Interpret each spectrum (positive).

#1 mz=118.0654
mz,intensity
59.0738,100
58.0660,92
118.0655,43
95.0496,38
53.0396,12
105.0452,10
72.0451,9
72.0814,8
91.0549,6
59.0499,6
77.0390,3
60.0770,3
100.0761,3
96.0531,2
Composition C8H8N+; not identified further. It comes off at 175 s.

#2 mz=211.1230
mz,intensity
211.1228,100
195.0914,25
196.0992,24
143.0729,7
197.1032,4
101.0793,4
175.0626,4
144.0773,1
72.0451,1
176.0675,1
Ion C14H15N2+, likely [M+H]+ of C14H14N2; structure open. Confidence 0.86. It comes off at 175 s.
Annotated peaks: 211.1228: C14H15N2+ precursor; 196.0992: C13H12N2+•; 195.0914: C13H11N2+ (loss of CH4); 143.0729: C10H9N+•
Ranked candidates for C14H14N2 [M+H]+: 2-methyl-2-(2-methylquinolin-6-yl)propanenitrile, Cc1ccc2cc(C(C)(C)C#N)ccc2n1, p=9%; 2-methyl-2-(2-methylquinolin-4-yl)propanenitrile, Cc1cc(C(C)(C)C#N)c2ccccc2n1, p=3%; none of these, p=88%

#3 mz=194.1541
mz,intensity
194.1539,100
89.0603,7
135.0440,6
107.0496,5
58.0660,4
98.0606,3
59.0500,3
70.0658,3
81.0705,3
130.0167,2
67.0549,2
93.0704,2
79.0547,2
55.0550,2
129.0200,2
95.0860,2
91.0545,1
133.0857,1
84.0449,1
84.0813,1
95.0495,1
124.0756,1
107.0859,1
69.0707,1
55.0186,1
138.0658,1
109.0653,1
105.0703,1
Ion formula probably C12H20NO+. The call may need more than this one scan. Confidence 0.83. It comes off at 175 s.
Annotated peaks: 194.1539: C12H20NO+ precursor; 124.0756: C7H10NO+ (loss of C5H10); 109.0653: C7H9O+ (loss of C5H11N); 107.0859: C8H11+ (loss of C4H9NO); 107.0496: C7H7O+ (loss of C5H13N); 105.0703: C8H9+ (loss of C4H11NO); 98.0606: C5H8NO+ (loss of C7H12); 95.0860: C7H11+ (loss of C5H9NO); 95.0495: C6H7O+ (loss of C6H13N); 93.0704: C7H9+; 91.0545: C7H7+; 84.0813: C5H10N+; 84.0449: C4H6NO+; 81.0705: C6H9+; 79.0547: C6H7+; 70.0658: C4H8N+; 69.0707: C5H9+; 67.0549: C5H7+; 59.0500: C3H7O+; 58.0660: C3H8N+; 55.0550: C4H7+; 55.0186: C3H3O+
Ranked candidates for C12H19NO [M+H]+: 1-azatricyclo[7.3.1.05,13]tridecan-2-one, O=C1CCC2CCCC3CCCN1C32, p=12%; none of these, p=88%

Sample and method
Study organism: Water
Run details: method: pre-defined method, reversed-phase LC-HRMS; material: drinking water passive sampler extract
